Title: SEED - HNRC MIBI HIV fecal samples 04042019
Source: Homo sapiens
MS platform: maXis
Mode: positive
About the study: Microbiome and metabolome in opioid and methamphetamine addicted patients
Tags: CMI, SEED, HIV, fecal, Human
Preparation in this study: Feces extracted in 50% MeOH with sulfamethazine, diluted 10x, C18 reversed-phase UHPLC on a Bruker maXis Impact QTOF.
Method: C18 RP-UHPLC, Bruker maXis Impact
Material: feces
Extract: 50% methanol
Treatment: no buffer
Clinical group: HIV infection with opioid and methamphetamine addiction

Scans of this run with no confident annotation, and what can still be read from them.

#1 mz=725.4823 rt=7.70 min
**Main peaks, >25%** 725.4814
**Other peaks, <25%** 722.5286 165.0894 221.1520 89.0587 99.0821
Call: Best ion formula, uncertain: C40H69O11+.
Chance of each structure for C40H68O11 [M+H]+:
- 27% Nigericin, COC1CC(CC2CCC(C)C(C(C)C(=O)O)O2)OC2(OC(C)(C3CCC(C)(C4OC(C5OC(O)(CO)C(C)CC5C)CC4C)O3)CC2C)C1C
- 73% not listed

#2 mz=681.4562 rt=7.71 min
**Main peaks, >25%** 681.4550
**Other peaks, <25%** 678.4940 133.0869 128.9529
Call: Composition C36H66NaO10+; not identified further. Another ion of the same compound would help confirm this.

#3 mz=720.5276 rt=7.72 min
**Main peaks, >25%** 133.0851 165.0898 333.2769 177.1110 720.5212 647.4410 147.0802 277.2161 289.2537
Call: Likely formula C38H70O11 ([M+NH4]+, ion C38H74NO11+). Class: Benzene and substituted derivatives. This scan alone may not settle the call.

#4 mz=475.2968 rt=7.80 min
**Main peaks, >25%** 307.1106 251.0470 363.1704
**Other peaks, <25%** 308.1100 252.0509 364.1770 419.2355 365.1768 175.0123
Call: Likely formula C28H43O4P ([M+H]+, ion C28H44O4P+). Class: Organic phosphoric acids and derivatives.
Chance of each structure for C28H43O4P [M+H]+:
- 30% bis(2,4-ditert-butylphenyl) hydrogen phosphate, CC(C)(C)c1ccc(OP(=O)(O)Oc2ccc(C(C)(C)C)cc2C(C)(C)C)c(C(C)(C)C)c1
- 7% bis(2,6-ditert-butylphenyl) hydrogen phosphate, CC(C)(C)c1cccc(C(C)(C)C)c1OP(=O)(O)Oc1c(C(C)(C)C)cccc1C(C)(C)C
- 4% CC(C)(C)CC(C)(C)c1ccc(OP(=O)(O)Oc2ccc(C(C)(C)CC(C)(C)C)cc2)cc1
- 3% bis(3,5-ditert-butylphenyl) hydrogen phosphate, CC(C)(C)c1cc(OP(=O)(O)Oc2cc(C(C)(C)C)cc(C(C)(C)C)c2)cc(C(C)(C)C)c1
- 56% not listed

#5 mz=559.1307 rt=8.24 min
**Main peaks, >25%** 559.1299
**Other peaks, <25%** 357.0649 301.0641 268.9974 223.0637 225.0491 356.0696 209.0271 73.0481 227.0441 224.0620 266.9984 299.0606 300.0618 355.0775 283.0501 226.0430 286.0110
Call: Likely siloxane background ion. This scan alone may not settle the call.

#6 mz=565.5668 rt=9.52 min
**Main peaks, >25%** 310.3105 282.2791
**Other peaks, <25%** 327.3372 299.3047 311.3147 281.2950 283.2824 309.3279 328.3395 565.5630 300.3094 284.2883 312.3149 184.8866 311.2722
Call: Likely N-[2-(hexadecanoylamino)ethyl]octadecanamide, CCCCCCCCCCCCCCCCCC(=O)NCCNC(=O)CCCCCCCCCCCCCCC or a close isomer (C36H72N2O2, [M+H]+). Class: Fatty Acyls.
Chance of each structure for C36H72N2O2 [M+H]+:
- 73% N-[2-(hexadecanoylamino)ethyl]octadecanamide, CCCCCCCCCCCCCCCCCC(=O)NCCNC(=O)CCCCCCCCCCCCCCC
- 27% not listed

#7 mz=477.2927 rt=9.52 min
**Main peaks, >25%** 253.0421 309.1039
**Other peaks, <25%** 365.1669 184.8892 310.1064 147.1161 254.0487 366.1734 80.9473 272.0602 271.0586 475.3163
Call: By mass alone: 147.1161 C11H15+. Ranked ion formulas (unconfirmed): C30H41N2OS+, score 0.17. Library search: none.

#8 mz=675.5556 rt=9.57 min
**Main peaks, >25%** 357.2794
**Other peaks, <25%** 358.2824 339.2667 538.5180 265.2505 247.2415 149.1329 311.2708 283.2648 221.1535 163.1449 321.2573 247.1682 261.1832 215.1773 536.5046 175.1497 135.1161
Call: Best ion formula, uncertain: C42H75O6+. This scan alone may not settle the call.
